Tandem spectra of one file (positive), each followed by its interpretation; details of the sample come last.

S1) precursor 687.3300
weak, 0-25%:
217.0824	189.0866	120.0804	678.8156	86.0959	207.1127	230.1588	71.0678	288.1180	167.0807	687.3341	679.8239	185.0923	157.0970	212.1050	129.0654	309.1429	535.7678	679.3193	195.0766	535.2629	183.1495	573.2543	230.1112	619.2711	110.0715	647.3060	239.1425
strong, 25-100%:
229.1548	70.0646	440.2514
Tentative composition C28H47N8O12+. Estimated probability 0.56. Observed at 569 s.

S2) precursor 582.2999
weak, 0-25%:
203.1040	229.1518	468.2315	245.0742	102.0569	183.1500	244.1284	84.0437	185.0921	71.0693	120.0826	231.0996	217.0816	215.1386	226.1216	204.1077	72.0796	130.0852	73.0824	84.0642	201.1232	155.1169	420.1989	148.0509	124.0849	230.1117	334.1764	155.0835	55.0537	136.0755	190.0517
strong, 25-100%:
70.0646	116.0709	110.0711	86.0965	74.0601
Fragments with one fitting formula: 116.0709 C5H10NO2+, 110.0711 C5H8N3+, 86.0965 C5H12N+, 74.0601 C3H8NO+, 70.0646 C4H8N+. Formula: undetermined. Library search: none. Observed at 569 s.

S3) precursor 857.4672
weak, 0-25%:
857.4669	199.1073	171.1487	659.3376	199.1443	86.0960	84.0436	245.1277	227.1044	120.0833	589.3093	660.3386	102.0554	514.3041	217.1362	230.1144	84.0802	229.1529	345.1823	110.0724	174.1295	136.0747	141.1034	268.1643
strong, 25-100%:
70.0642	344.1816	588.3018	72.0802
Fragments with one fitting formula: 102.0554 C4H8NO2+, 86.0960 C5H12N+, 84.0802 C5H10N+, 72.0802 C4H10N+. Formula: undetermined. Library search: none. Observed at 569 s.

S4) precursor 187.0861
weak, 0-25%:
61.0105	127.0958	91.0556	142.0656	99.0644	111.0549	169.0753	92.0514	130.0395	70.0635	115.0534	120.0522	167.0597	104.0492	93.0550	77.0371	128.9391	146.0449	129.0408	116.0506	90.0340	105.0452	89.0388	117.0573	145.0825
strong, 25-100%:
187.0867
Losses from the precursor: H2O to 169.0753, CH3NO to 142.0656. Tentative composition C11H11N2O+. A better scan would help confirm this. Observed at 569 s.

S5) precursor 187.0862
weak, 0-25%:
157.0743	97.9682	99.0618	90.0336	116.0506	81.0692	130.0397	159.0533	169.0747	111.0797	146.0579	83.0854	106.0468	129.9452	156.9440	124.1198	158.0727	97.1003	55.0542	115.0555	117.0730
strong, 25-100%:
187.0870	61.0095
Losses from the precursor: H2O to 169.0747. Tentative composition C11H11N2O+. A better scan would help confirm this. Observed at 569 s.

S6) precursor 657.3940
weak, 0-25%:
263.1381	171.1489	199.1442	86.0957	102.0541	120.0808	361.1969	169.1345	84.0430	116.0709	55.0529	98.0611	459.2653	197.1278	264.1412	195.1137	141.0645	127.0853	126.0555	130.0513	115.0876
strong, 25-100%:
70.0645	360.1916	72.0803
Likely CC(C)C(N)C(=O)NC(C(=O)NC(C(=O)N1CCCC1C(=O)N1CCCC1C(=O)NC(Cc1ccccc1)C(=O)O)C(C)C)C(C)C or a close isomer (C34H52N6O7, [M+H]+). Likely class: Polypeptides. Estimated probability 0.73. Observed at 569 s.
Candidates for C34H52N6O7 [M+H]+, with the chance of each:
CC(C)C(N)C(=O)NC(C(=O)NC(C(=O)N1CCCC1C(=O)N1CCCC1C(=O)NC(Cc1ccccc1)C(=O)O)C(C)C)C(C)C: 0.73
not listed: 0.27

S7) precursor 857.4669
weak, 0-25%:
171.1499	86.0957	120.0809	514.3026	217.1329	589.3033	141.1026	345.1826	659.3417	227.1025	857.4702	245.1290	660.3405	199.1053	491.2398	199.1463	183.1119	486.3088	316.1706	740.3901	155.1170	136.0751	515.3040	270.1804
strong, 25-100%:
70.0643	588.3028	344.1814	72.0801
Fragments with one fitting formula: 171.1499 C9H19N2O+, 141.1026 C7H13N2O+, 120.0809 C8H10N+. Formula: undetermined. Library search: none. Observed at 570 s.

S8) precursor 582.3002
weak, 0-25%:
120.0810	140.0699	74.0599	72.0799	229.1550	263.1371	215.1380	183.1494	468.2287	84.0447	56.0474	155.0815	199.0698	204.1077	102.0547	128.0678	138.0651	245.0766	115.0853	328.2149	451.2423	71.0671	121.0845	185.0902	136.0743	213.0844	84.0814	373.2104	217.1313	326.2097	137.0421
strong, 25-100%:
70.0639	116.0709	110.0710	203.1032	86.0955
Fragments with one fitting formula: 120.0810 C8H10N+, 116.0709 C5H10NO2+, 110.0710 C5H8N3+, 84.0447 C4H6NO+, 74.0599 C3H8NO+. Formula: undetermined. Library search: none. Observed at 570 s.

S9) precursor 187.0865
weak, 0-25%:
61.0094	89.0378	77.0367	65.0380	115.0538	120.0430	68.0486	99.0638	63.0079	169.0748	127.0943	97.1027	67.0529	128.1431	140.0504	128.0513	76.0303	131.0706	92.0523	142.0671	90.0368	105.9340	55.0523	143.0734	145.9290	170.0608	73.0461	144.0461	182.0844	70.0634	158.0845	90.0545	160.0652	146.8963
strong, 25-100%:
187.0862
Losses from the precursor: NH3 to 170.0608. C11H11N2O+; most likely C11H10N2O as [M+H]+. No structure assigned. Observed at 570 s.

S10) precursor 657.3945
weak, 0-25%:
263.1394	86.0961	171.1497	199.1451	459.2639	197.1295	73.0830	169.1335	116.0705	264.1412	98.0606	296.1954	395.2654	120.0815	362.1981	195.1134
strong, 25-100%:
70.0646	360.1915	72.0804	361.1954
Likely CC(C)C(N)C(=O)NC(C(=O)NC(C(=O)N1CCCC1C(=O)N1CCCC1C(=O)NC(Cc1ccccc1)C(=O)O)C(C)C)C(C)C or a close isomer (C34H52N6O7, [M+H]+). Likely class: Polypeptides. Estimated probability 0.74. Observed at 570 s.
Candidates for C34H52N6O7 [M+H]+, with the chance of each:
CC(C)C(N)C(=O)NC(C(=O)NC(C(=O)N1CCCC1C(=O)N1CCCC1C(=O)NC(Cc1ccccc1)C(=O)O)C(C)C)C(C)C: 0.74
not listed: 0.26

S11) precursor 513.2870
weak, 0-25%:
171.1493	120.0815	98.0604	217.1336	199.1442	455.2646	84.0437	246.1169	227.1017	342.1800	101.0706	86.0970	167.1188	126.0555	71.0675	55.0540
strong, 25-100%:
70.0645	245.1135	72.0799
Fragments with one fitting formula: 171.1493 C9H19N2O+, 120.0815 C8H10N+, 101.0706 C4H9N2O+, 98.0604 C5H8NO+, 70.0645 C4H8N+. Formula: undetermined. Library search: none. Observed at 571 s.

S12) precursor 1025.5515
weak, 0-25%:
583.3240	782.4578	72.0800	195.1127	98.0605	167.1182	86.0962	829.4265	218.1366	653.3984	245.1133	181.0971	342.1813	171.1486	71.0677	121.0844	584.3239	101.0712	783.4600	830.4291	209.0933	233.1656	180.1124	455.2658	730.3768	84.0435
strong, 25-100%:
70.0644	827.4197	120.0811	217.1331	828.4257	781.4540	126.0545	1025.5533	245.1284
Fragments with one fitting formula: 167.1182 C9H15N2O+, 120.0811 C8H10N+, 101.0712 C4H9N2O+, 98.0605 C5H8NO+, 86.0962 C5H12N+. Formula: undetermined. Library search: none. Observed at 571 s.

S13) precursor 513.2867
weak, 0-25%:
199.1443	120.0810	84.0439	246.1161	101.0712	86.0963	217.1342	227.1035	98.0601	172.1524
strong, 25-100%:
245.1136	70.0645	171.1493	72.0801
Fragments with one fitting formula: 171.1493 C9H19N2O+, 120.0810 C8H10N+, 84.0439 C4H6NO+, 72.0801 C4H10N+, 70.0645 C4H8N+. Formula: undetermined. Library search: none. Observed at 571 s.

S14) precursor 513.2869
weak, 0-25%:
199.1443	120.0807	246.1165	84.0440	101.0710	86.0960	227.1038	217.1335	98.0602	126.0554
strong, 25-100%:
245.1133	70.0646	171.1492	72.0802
Fragments with one fitting formula: 171.1492 C9H19N2O+, 120.0807 C8H10N+, 84.0440 C4H6NO+, 72.0802 C4H10N+, 70.0646 C4H8N+. Formula: undetermined. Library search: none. Observed at 572 s.

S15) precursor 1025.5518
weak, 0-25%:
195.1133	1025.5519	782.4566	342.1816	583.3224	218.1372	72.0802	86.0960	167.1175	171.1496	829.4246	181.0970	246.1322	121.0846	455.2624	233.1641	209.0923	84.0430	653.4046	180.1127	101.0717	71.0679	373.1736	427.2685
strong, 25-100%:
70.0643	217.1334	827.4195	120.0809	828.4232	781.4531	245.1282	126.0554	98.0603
Fragments with one fitting formula: 126.0554 C6H8NO2+, 120.0809 C8H10N+, 98.0603 C5H8NO+, 86.0960 C5H12N+, 72.0802 C4H10N+. Formula: undetermined. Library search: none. Observed at 572 s.

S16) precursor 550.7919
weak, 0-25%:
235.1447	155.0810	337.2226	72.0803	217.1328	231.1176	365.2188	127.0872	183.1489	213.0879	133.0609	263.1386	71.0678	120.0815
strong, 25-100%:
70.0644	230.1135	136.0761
Fragments with one fitting formula: 136.0761 C8H10NO+, 127.0872 C6H11N2O+, 72.0803 C4H10N+. Formula: undetermined. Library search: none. Observed at 572 s.

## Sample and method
Organism or sample type: Pseudomonas aeruginosa
Mass spectrometer: timsTOF Pro
Material: bacterial cell pellet
Extract: methanol
Medium: LB medium
Method: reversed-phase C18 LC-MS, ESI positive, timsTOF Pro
Strain: isolate ESP067
Time: grown to OD600 about 2
Study: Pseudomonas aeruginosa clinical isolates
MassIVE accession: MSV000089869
